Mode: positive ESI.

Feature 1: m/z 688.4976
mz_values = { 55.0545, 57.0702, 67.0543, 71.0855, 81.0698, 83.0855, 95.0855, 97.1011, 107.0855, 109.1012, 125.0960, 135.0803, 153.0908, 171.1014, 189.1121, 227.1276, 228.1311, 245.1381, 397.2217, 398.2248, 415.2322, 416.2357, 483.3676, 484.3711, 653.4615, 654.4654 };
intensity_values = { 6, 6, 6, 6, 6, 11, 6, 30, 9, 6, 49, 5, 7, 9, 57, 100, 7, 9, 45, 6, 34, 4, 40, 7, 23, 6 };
Tentative composition C37H70NO10+. Elutes at 542 s.
Assigned peaks: 55.0545 = C4H7+ | 57.0702 = C4H9+ | 67.0543 = C5H7+ | 71.0855 = C5H11+ | 81.0698 = C6H9+ | 83.0855 = C6H11+ | 95.0855 = C7H11+ | 97.1011 = C7H13+ | 107.0855 = C8H11+ | 109.1012 = C8H13+ | 135.0803 = C9H11O+ | 153.0908 = C9H13O2+ | 171.1014 = C9H15O3+ | 189.1121 = C9H17O4+ | 227.1276 = C12H19O4+ | 245.1381 = C12H21O5+ | 415.2322 = C21H35O8+ | 483.3676 = C28H51O6+ | 653.4615 = C37H65O9+ (loss of H2O + NH3)

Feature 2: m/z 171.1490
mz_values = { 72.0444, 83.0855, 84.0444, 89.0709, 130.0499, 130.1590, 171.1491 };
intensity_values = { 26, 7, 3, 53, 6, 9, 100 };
Tentatively 3-Cyclohexyl-1,1-dimethylurea, CN(C)C(=O)NC1CCCCC1 (C9H18N2O, [M+H]+). Elutes at 543 s.
Candidates for C9H18N2O [M+H]+, with the chance of each: 3-Cyclohexyl-1,1-dimethylurea, CN(C)C(=O)NC1CCCCC1, p=0.53 | none of these, p=0.47
Assigned peaks: 72.0444 = C3H6NO+ (loss of C6H13N) | 83.0855 = C6H11+ (loss of C3H8N2O) | 84.0444 = C4H6NO+ (loss of C5H13N) | 89.0709 = C3H9N2O+ (loss of C6H10) | 171.1491 = C9H19N2O+ precursor

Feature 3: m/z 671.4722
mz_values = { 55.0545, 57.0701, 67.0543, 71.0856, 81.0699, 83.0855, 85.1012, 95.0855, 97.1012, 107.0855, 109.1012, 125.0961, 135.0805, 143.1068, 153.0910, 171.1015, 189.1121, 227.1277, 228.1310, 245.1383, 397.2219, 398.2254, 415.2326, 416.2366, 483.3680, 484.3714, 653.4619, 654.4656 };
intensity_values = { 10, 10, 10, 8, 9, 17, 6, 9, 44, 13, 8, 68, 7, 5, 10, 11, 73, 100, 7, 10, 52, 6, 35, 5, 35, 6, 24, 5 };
Tentative composition C37H67O10+. Elutes at 543 s.
Assigned peaks: 55.0545 = C4H7+ | 57.0701 = C4H9+ | 67.0543 = C5H7+ | 71.0856 = C5H11+ | 81.0699 = C6H9+ | 83.0855 = C6H11+ | 85.1012 = C6H13+ | 95.0855 = C7H11+ | 97.1012 = C7H13+ | 107.0855 = C8H11+ | 109.1012 = C8H13+ | 135.0805 = C9H11O+ | 143.1068 = C8H15O2+ | 153.0910 = C9H13O2+ | 171.1015 = C9H15O3+ | 189.1121 = C9H17O4+ | 227.1277 = C12H19O4+ | 245.1383 = C12H21O5+ | 397.2219 = C21H33O7+ | 415.2326 = C21H35O8+ | 483.3680 = C28H51O6+ | 653.4619 = C37H65O9+ (loss of H2O)

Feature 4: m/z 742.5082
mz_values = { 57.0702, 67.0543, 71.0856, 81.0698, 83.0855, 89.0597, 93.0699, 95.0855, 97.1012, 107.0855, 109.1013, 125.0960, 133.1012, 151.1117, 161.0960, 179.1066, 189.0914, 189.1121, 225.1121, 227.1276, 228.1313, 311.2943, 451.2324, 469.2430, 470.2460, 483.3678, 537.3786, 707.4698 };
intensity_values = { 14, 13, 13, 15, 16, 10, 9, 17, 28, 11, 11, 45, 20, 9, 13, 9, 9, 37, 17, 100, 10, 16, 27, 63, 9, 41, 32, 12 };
Mass differences fit H2O + NH3 to 707.4698. Low-mass fragments fit 151.1117 C10H15O+, 133.1012 C10H13+, 109.1013 C8H13+, 107.0855 C8H11+, 97.1012 C7H13+, 95.0855 C7H11+, 93.0699 C7H9+, 89.0597 C4H9O2+, 83.0855 C6H11+, 81.0698 C6H9+, 71.0856 C5H11+, 67.0543 C5H7+, 57.0702 C4H9+. Ranked ion formulas (unconfirmed): C40H72NO11+, score 0.42. Elutes at 543 s.

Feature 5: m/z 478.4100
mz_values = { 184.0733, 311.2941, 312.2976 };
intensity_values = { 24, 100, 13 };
C26H56NO6+; most likely C26H52O6 as [M+NH4]+. No structure assigned. Much of the strong signal is not assigned to this ion. Elutes at 544 s.

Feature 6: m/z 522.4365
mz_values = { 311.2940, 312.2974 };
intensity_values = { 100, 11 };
Composition C28H60NO7+; not identified further. Much of the strong signal is not assigned to this ion. Elutes at 544 s.

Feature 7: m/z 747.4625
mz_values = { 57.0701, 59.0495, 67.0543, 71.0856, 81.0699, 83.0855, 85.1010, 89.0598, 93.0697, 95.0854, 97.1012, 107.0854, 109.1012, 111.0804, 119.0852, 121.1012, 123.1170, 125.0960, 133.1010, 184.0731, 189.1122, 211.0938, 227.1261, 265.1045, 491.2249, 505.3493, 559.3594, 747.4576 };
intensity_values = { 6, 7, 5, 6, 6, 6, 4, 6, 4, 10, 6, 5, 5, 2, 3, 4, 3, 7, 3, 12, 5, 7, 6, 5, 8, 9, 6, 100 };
Low-mass fragments fit 133.1010 C10H13+, 123.1170 C9H15+, 119.0852 C9H11+, 111.0804 C7H11O+, 109.1012 C8H13+, 107.0854 C8H11+, 97.1012 C7H13+, 95.0854 C7H11+, 93.0697 C7H9+, 89.0598 C4H9O2+, 85.1010 C6H13+, 83.0855 C6H11+, 81.0699 C6H9+, 71.0856 C5H11+, 67.0543 C5H7+, 59.0495 C3H7O+, 57.0701 C4H9+. Possible markers: 89.0598 (polyethylene glycol unit). Elutes at 545 s.

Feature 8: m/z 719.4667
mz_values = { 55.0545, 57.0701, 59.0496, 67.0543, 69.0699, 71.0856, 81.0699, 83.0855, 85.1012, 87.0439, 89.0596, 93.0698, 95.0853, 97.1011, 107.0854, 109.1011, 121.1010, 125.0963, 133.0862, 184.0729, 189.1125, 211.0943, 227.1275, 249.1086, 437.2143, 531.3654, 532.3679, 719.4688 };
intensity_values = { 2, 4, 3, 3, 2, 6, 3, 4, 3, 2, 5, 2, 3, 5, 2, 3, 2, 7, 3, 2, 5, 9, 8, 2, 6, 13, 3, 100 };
Low-mass fragments fit 133.0862 C6H13O3+, 109.1011 C8H13+, 107.0854 C8H11+, 97.1011 C7H13+, 95.0853 C7H11+, 93.0698 C7H9+, 89.0596 C4H9O2+, 87.0439 C4H7O2+, 85.1012 C6H13+, 83.0855 C6H11+, 81.0699 C6H9+, 71.0856 C5H11+, 69.0699 C5H9+, 67.0543 C5H7+, 59.0496 C3H7O+, 57.0701 C4H9+, 55.0545 C4H7+. Possible markers: 133.0862 (polyethylene glycol unit), 89.0596 (polyethylene glycol unit). Elutes at 545 s.

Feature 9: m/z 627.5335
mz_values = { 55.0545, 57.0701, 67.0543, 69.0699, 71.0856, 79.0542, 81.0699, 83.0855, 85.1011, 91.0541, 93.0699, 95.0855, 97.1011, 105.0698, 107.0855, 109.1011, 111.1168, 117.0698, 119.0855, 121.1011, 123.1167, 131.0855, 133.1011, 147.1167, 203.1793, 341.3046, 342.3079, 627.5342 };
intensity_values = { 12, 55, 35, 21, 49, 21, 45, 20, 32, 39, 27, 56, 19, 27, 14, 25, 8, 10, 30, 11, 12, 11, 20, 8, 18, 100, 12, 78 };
Tentative composition C41H71O4+. Elutes at 546 s.
Assigned peaks: 55.0545 = C4H7+ | 57.0701 = C4H9+ | 67.0543 = C5H7+ | 69.0699 = C5H9+ | 71.0856 = C5H11+ | 79.0542 = C6H7+ | 81.0699 = C6H9+ | 83.0855 = C6H11+ | 85.1011 = C6H13+ | 91.0541 = C7H7+ | 93.0699 = C7H9+ | 95.0855 = C7H11+ | 97.1011 = C7H13+ | 105.0698 = C8H9+ | 107.0855 = C8H11+ | 109.1011 = C8H13+ | 111.1168 = C8H15+ | 117.0698 = C9H9+ | 119.0855 = C9H11+ | 123.1167 = C9H15+ | 131.0855 = C10H11+ | 133.1011 = C10H13+ | 147.1167 = C11H15+ | 203.1793 = C15H23+ | 341.3046 = C21H41O3+ | 627.5342 = C41H71O4+ precursor

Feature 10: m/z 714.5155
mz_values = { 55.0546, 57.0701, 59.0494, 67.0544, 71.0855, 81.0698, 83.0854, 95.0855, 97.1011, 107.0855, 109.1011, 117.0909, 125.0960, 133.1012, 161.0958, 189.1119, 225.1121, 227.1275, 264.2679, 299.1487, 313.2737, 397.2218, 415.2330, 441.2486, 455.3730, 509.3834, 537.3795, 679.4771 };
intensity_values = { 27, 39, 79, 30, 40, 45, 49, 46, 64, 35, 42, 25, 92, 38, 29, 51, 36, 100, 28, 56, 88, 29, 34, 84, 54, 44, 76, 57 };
Tentative composition C39H72NO10+. This scan alone may not settle the call. Elutes at 547 s.
Assigned peaks: 55.0546 = C4H7+ | 57.0701 = C4H9+ | 59.0494 = C3H7O+ | 67.0544 = C5H7+ | 71.0855 = C5H11+ | 81.0698 = C6H9+ | 83.0854 = C6H11+ | 95.0855 = C7H11+ | 97.1011 = C7H13+ | 107.0855 = C8H11+ | 109.1011 = C8H13+ | 117.0909 = C6H13O2+ | 133.1012 = C10H13+ | 161.0958 = C11H13O+ | 189.1119 = C9H17O4+ | 225.1121 = C12H17O4+ | 227.1275 = C12H19O4+ | 264.2679 = C18H34N+ | 299.1487 = C15H23O6+ | 313.2737 = C19H37O3+ | 397.2218 = C21H33O7+ | 415.2330 = C21H35O8+ | 441.2486 = C23H37O8+ | 455.3730 = C27H51O5+ | 509.3834 = C30H53O6+ | 537.3795 = C31H53O7+ | 679.4771 = C39H67O9+ (loss of H2O + NH3)

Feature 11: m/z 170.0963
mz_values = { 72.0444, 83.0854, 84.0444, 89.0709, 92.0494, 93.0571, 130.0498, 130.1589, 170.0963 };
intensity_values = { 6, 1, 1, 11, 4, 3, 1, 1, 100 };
Composition C12H12N+; not identified further. Possibly formed in the source. Elutes at 548 s.

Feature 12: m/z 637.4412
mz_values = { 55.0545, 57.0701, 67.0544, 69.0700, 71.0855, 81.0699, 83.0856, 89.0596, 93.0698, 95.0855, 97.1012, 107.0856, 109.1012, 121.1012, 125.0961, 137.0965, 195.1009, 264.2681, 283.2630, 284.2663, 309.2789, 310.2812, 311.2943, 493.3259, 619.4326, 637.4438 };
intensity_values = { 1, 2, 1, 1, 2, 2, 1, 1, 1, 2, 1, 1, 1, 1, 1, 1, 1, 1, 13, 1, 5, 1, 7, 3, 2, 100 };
Tentative composition C38H62NaO6+. Elutes at 549 s.
Assigned peaks: 55.0545 = C4H7+ | 57.0701 = C4H9+ | 67.0544 = C5H7+ | 69.0700 = C5H9+ | 71.0855 = C5H11+ | 81.0699 = C6H9+ | 83.0856 = C6H11+ | 93.0698 = C7H9+ | 95.0855 = C7H11+ | 97.1012 = C7H13+ | 107.0856 = C8H11+ | 109.1012 = C8H13+ | 137.0965 = C9H13O+ | 195.1009 = C11H15O3+ | 283.2630 = C18H35O2+ | 309.2789 = C20H37O2+ | 311.2943 = C20H39O2+ | 619.4326 = C38H60NaO5+ (loss of H2O) | 637.4438 = C38H62NaO6+ precursor

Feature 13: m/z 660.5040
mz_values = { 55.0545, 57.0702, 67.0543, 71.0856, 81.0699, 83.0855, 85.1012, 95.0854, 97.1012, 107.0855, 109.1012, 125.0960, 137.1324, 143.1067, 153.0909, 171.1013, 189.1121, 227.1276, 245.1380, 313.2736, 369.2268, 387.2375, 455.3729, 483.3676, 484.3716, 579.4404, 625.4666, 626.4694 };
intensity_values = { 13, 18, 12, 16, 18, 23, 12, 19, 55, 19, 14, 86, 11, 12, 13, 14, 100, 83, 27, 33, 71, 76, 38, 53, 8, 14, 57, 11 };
Tentative composition C36H70NO9+. Elutes at 549 s.
Assigned peaks: 55.0545 = C4H7+ | 57.0702 = C4H9+ | 67.0543 = C5H7+ | 71.0856 = C5H11+ | 81.0699 = C6H9+ | 83.0855 = C6H11+ | 85.1012 = C6H13+ | 95.0854 = C7H11+ | 97.1012 = C7H13+ | 107.0855 = C8H11+ | 109.1012 = C8H13+ | 137.1324 = C10H17+ | 143.1067 = C8H15O2+ | 153.0909 = C9H13O2+ | 171.1013 = C9H15O3+ | 189.1121 = C9H17O4+ | 227.1276 = C12H19O4+ | 245.1380 = C12H21O5+ | 313.2736 = C19H37O3+ | 387.2375 = C20H35O7+ | 455.3729 = C27H51O5+ | 483.3676 = C28H51O6+ | 625.4666 = C36H65O8+ (loss of H2O + NH3)

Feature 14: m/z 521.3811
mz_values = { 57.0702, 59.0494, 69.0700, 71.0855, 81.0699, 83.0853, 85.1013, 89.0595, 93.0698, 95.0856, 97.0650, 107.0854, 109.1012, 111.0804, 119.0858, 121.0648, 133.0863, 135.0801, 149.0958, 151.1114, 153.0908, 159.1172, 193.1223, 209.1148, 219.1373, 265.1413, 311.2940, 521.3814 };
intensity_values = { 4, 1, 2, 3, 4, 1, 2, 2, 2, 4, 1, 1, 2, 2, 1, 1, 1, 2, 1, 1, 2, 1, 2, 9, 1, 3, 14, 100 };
Tentative composition C29H54NaO6+. Elutes at 550 s.
Assigned peaks: 57.0702 = C4H9+ | 59.0494 = C3H7O+ | 69.0700 = C5H9+ | 71.0855 = C5H11+ | 81.0699 = C6H9+ | 83.0853 = C6H11+ | 85.1013 = C6H13+ | 93.0698 = C7H9+ | 95.0856 = C7H11+ | 97.0650 = C6H9O+ | 107.0854 = C8H11+ | 109.1012 = C8H13+ | 111.0804 = C7H11O+ | 119.0858 = C9H11+ | 121.0648 = C8H9O+ | 135.0801 = C9H11O+ | 149.0958 = C10H13O+ | 151.1114 = C10H15O+ | 153.0908 = C9H13O2+ | 159.1172 = C12H15+ | 193.1223 = C12H17O2+ | 209.1148 = C10H18NaO3+ | 219.1373 = C14H19O2+ | 265.1413 = C13H22NaO4+ | 311.2940 = C20H39O2+ | 521.3814 = C29H54NaO6+ precursor

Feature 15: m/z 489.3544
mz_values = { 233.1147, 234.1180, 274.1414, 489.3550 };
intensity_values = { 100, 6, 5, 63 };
C28H50NaO5+; most likely C28H50O5 as [M+Na]+. No structure assigned. Elutes at 553 s.
Assigned peaks: 233.1147 = C12H18NaO3+ | 489.3550 = C28H50NaO5+ precursor

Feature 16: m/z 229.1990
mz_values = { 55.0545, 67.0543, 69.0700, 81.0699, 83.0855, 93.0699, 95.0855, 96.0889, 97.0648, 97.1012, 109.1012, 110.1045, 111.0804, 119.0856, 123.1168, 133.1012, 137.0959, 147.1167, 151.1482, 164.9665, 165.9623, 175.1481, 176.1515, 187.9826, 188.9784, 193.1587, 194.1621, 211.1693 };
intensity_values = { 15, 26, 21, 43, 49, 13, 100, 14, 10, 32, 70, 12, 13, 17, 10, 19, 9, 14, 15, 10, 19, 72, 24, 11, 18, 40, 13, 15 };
Composition C13H26NO2+; not identified further. What was isolated is the M+1 isotope of that ion. Elutes at 553 s.

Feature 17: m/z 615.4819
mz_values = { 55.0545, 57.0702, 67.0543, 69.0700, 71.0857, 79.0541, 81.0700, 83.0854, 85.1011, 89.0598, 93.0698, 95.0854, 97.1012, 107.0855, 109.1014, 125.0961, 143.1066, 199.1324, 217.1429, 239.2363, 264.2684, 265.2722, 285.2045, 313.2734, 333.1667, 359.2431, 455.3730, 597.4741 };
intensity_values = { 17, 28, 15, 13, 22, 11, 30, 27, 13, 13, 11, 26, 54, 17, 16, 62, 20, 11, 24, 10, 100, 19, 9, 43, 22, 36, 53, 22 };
Composition C35H67O8+; not identified further. Elutes at 555 s.
Assigned peaks: 55.0545 = C4H7+ | 57.0702 = C4H9+ | 67.0543 = C5H7+ | 69.0700 = C5H9+ | 71.0857 = C5H11+ | 79.0541 = C6H7+ | 81.0700 = C6H9+ | 83.0854 = C6H11+ | 85.1011 = C6H13+ | 93.0698 = C7H9+ | 95.0854 = C7H11+ | 97.1012 = C7H13+ | 107.0855 = C8H11+ | 109.1014 = C8H13+ | 143.1066 = C8H15O2+ | 199.1324 = C11H19O3+ | 217.1429 = C11H21O4+ | 239.2363 = C16H31O+ | 313.2734 = C19H37O3+ | 359.2431 = C19H35O6+ | 455.3730 = C27H51O5+ | 597.4741 = C35H65O7+ (loss of H2O)

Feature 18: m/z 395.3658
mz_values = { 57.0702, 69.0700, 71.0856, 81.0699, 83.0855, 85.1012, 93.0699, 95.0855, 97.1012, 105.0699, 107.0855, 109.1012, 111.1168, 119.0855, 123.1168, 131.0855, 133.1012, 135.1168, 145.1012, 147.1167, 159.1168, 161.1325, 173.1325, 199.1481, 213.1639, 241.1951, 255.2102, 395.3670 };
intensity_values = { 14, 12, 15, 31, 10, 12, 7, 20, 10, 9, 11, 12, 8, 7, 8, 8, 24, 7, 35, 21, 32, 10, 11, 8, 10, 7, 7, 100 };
C29H47+; most likely C29H50O2 as [M+H-2H2O]+. No structure assigned. Elutes at 555 s.
Assigned peaks: 57.0702 = C4H9+ | 69.0700 = C5H9+ | 71.0856 = C5H11+ | 81.0699 = C6H9+ | 83.0855 = C6H11+ | 85.1012 = C6H13+ | 93.0699 = C7H9+ | 95.0855 = C7H11+ | 97.1012 = C7H13+ | 105.0699 = C8H9+ | 107.0855 = C8H11+ | 109.1012 = C8H13+ | 111.1168 = C8H15+ | 119.0855 = C9H11+ | 123.1168 = C9H15+ | 131.0855 = C10H11+ | 133.1012 = C10H13+ | 135.1168 = C10H15+ | 145.1012 = C11H13+ | 147.1167 = C11H15+ | 159.1168 = C12H15+ | 161.1325 = C12H17+ | 173.1325 = C13H17+ | 199.1481 = C15H19+ | 213.1639 = C16H21+ | 241.1951 = C18H25+ | 255.2102 = C19H27+ | 395.3670 = C29H47+ precursor

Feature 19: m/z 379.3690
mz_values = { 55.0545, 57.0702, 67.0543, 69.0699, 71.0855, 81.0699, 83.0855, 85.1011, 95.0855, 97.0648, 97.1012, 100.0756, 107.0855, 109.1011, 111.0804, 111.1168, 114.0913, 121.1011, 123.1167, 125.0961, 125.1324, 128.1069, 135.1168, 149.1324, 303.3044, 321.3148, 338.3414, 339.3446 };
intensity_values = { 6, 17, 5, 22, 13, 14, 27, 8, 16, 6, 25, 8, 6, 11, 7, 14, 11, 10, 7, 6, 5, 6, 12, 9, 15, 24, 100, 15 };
Low-mass fragments fit 149.1324 C11H17+, 135.1168 C10H15+, 128.1069 C7H14NO+, 125.1324 C9H17+, 123.1167 C9H15+, 114.0913 C6H12NO+, 111.1168 C8H15+, 111.0804 C7H11O+, 109.1011 C8H13+, 107.0855 C8H11+, 100.0756 C5H10NO+, 97.1012 C7H13+, 97.0648 C6H9O+, 95.0855 C7H11+, 85.1011 C6H13+, 83.0855 C6H11+, 81.0699 C6H9+, 71.0855 C5H11+, 69.0699 C5H9+, 67.0543 C5H7+, 57.0702 C4H9+, 55.0545 C4H7+. Ranked ion formulas (unconfirmed): C24H47N2O+, score 0.23. Elutes at 557 s.

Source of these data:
Acquired on: Q Exactive
Run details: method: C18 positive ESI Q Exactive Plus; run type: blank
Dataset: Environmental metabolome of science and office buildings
Keywords: built environment
